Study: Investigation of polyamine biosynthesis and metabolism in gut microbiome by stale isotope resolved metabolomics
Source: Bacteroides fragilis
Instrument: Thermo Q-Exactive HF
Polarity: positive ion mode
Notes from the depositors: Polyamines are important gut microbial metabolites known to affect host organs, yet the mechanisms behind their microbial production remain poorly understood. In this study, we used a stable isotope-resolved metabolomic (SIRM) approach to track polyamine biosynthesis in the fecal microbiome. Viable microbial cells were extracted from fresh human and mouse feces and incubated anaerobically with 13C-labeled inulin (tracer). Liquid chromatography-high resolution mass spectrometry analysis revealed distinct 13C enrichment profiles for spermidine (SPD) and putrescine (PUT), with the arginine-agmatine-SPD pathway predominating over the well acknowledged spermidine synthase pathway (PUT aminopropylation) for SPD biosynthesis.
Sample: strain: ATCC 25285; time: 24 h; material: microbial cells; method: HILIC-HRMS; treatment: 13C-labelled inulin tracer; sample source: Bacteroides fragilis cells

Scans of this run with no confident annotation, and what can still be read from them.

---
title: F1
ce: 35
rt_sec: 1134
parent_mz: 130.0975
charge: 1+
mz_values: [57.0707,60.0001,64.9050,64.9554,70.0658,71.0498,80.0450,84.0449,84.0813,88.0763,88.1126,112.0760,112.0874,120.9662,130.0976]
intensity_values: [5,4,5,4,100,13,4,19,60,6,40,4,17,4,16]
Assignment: Composition C5H12N3O+; not identified further. This scan alone may not settle the call. The spectrum may be mixed.
Structure candidates for C5H11N3O [M+H]+, most likely first: 4-guanidinobutanal, N=C(N)NCCCC=O 17%; 2-hydroxypyrrolidine-1-carboximidamide, N=C(N)N1CCCC1O 4%; something else 79%
Assigned peaks: 130.0976 = C5H12N3O+ (precursor); 112.0874 = C5H10N3+ (H2O lost); 88.0763 = C4H10NO+ (CH2N2 lost); 84.0449 = C4H6NO+ (CH6N2 lost); 71.0498 = C4H7O+ (CH5N3 lost); 70.0658 = C4H8N+ (CH4N2O lost); 57.0707 = C4H9+ (CH3N3O lost)

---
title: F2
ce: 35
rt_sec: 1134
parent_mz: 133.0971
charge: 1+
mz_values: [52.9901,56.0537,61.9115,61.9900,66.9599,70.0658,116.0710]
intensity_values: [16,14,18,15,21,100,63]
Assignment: Likely Ornithine, NCCCC(N)C(=O)O (C5H12N2O2, [M+H]+). This scan alone may not settle the call.
Structure candidates for C5H12N2O2 [M+H]+, most likely first: Ornithine, NCCCC(N)C(=O)O 77%; something else 23%
Assigned peaks: 116.0710 = C5H10NO2+ (NH3 lost); 70.0658 = C4H8N+ (CH5NO2 lost)

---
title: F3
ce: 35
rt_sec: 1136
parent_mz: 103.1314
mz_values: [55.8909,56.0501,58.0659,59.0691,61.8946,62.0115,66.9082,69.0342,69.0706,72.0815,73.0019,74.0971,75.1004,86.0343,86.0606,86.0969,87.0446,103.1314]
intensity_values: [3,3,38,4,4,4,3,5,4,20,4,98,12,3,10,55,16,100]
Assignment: No formula scored well. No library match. The spectrum may be mixed.

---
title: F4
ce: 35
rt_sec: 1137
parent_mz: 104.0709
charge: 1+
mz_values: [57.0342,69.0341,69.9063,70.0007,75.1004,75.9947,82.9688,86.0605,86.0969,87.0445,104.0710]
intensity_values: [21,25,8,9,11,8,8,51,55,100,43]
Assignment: Likely gamma-Aminobutyric acid, NCCCC(=O)O (C4H9NO2, [M+H]+).
Structure candidates for C4H9NO2 [M+H]+, most likely first: gamma-Aminobutyric acid, NCCCC(=O)O 80%; something else 20%
Assigned peaks: 104.0710 = C4H10NO2+ (precursor); 87.0445 = C4H7O2+ (NH3 lost); 86.0605 = C4H8NO+ (H2O lost); 69.0341 = C4H5O+ (H2O + NH3 lost); 57.0342 = C3H5O+ (CH5NO lost)

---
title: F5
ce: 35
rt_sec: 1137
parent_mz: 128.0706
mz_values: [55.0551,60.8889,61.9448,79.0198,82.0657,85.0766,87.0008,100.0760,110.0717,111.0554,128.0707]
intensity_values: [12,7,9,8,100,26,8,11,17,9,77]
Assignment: C6H10NO2+; most likely C6H9NO2 as [M+H]+. No structure assigned.
Structure candidates for C6H9NO2 [M+H]+, most likely first: 2,3,4,5-tetrahydropyridine-2-carboxylic acid, O=C(O)C1CCCC=N1 35%; 4-Methylene-proline, C=C1CNC(C(=O)O)C1 11%; something else 54%
Assigned peaks: 128.0707 = C6H10NO2+ (precursor); 100.0760 = C5H10NO+ (CO lost); 82.0657 = C5H8N+ (CH2O2 lost); 55.0551 = C4H7+ (C2H3NO2 lost)

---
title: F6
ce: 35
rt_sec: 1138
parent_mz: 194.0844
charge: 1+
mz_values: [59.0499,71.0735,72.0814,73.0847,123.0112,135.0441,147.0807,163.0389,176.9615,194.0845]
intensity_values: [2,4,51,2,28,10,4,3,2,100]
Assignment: Tentatively 3-[2-hydroxypropyl(methyl)amino]propane-1-sulfonic acid, CC(O)CN(C)CCCS(=O)(=O)O or a related isomer (C7H17NO4S, [M+H-H2O]+).
Structure candidates for C7H17NO4S [M+H-H2O]+, most likely first: 3-[2-hydroxypropyl(methyl)amino]propane-1-sulfonic acid, CC(O)CN(C)CCCS(=O)(=O)O 27%; C[N+](C)(CCO)CCCS(=O)(=O)[O-] 3%; something else 70%
Assigned peaks: 194.0845 = C7H16NO3S+ (precursor); 123.0112 = C3H7O3S+ (C4H9N lost); 72.0814 = C4H10N+

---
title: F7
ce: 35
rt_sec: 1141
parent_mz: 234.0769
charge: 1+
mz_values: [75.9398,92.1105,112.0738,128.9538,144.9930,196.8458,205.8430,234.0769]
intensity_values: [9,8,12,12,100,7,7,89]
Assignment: C7H17NNaO4S+; most likely C7H17NO4S as [M+Na]+. No structure assigned. Class: Organic sulfonic acids and derivatives.
Structure candidates for C7H17NO4S [M+Na]+, most likely first: C[N+](C)(CCO)CCCS(=O)(=O)[O-] 54%; something else 46%
Assigned peaks: 234.0769 = C7H17NNaO4S+ (precursor); 144.9930 = C3H6NaO3S+ (C4H11NO lost); 112.0738 = C4H11NNaO+

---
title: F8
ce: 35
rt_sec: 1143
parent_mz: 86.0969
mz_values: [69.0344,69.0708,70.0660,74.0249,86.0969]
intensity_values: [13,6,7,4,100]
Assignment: Ion formula probably C5H12N+.
